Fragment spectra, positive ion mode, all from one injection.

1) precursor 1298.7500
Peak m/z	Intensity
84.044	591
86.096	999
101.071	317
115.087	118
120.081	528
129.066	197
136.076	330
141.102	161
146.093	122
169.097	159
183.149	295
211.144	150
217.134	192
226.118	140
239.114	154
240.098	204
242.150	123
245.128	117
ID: Fragments with one fitting formula: 120.081 C8H10N+, 115.087 C5H11N2O+, 101.071 C4H9N2O+, 86.096 C5H12N+, 84.044 C4H6NO+. Formula: undetermined. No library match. Elutes at 4.9 min.

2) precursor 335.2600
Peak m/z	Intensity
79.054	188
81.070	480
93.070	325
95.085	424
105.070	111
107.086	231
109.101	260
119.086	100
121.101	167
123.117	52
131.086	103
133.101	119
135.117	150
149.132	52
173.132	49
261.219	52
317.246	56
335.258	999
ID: Tentatively the lipid MG 18:3 (C21H36O4, [M+H-H2O]+). Elutes at 5.1 min.
Peak formulas, by exact mass: 335.258 C21H35O3+ precursor | 317.246 C21H33O2+ (H2O lost) | 173.132 C13H17+ (C8H18O3 lost) | 149.132 C11H17+ (C10H18O3 lost) | 135.117 C10H15+ | 133.101 C10H13+ | 131.086 C10H11+ | 123.117 C9H15+ | 121.101 C9H13+ | 119.086 C9H11+ | 109.101 C8H13+ | 107.086 C8H11+ | 105.070 C8H9+ | 95.085 C7H11+ | 93.070 C7H9+ | 81.070 C6H9+ | 79.054 C6H7+

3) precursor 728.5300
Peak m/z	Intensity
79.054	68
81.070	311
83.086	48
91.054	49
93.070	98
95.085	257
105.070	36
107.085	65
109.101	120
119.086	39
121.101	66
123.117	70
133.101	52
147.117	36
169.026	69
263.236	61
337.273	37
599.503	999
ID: Fragments with one fitting formula: 133.101 C10H13+, 123.117 C9H15+, 121.101 C9H13+, 109.101 C8H13+, 107.085 C8H11+, 95.085 C7H11+, 93.070 C7H9+, 81.070 C6H9+, 79.054 C6H7+. Candidate ion formulas, none certain: C40H74NO10+ (score 0.44, explains 96%). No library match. Elutes at 5.2 min.

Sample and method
Species: Zea mays, Bacillus subtilis
Mass spectrometer: Q-Exactive
Preparation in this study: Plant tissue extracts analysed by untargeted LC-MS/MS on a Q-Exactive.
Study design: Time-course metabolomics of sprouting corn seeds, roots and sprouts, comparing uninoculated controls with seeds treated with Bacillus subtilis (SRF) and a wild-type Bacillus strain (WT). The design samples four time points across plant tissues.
Sample: material: seed; time: time point T3
Dataset: Corn Time Laps II
